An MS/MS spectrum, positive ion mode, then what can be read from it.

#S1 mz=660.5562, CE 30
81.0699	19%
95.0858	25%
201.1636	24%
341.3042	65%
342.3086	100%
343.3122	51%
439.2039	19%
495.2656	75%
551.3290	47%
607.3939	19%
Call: The ion is C41H74NO5+. Some main peaks are unassigned, so the spectrum may be mixed. Elutes at 971 s.

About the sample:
Organism: Caenorhabditis elegans
Instrument: Thermo Orbitrap ID-X Tribrid
Method: positive mode lipidomics, C18
Medium: NGM plates with OP50, 51 mM NaCl
Material: whole worms (day 1 adults)
Genotype: wild type
Time: day 1 adult
Sample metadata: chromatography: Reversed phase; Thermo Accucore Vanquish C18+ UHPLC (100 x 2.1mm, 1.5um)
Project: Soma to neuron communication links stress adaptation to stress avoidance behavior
